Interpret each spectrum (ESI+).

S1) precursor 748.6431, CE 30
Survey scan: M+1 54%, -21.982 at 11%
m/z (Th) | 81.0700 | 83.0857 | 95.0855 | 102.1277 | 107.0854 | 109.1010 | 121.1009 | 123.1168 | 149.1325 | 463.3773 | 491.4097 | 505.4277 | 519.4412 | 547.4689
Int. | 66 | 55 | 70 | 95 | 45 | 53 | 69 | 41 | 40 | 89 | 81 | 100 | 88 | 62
annotation | C6H9+ | C6H11+ | C7H11+ | - | C8H11+ | C8H13+ | C9H13+ | C9H15+ | C11H17+ | C29H51O4+ | C31H55O4+ | - | - | -
Identity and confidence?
Composition C46H86NO6+; not identified further. Likely class: Glycerolipids. tR 1170 s.

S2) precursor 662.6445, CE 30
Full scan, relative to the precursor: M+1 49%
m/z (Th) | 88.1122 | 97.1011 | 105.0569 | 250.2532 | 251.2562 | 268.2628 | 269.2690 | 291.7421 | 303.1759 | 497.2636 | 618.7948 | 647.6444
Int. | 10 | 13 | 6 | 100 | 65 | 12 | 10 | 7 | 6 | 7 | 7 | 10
annotation | C5H14N+ | C7H13+ | - | C17H32N+ | - | C17H34NO+ | - | - | - | - | - | -
Annotation?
Ion C43H84NO3+, likely [M+H]+ of C43H83NO3; structure open. Likely class: Sphingolipids. tR 1170 s.

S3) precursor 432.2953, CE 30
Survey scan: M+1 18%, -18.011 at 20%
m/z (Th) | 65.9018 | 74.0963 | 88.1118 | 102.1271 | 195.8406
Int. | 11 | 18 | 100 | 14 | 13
annotation | - | C4H12N+ | C5H14N+ | C6H16N+ | -
Annotation?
Tentative composition C22H42NO7+. tR 1170 s.

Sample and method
Organism: Caenorhabditis elegans
Acquired on: Thermo Orbitrap ID-X Tribrid
Run details: medium: NGM plates with OP50, 51 mM NaCl; time: day 1 adult; genotype: wild type; method: positive mode lipidomics, C18; material: whole worms (day 1 adults); chromatography: Reversed phase; Thermo Accucore Vanquish C18+ UHPLC (100 x 2.1mm, 1.5um)
Data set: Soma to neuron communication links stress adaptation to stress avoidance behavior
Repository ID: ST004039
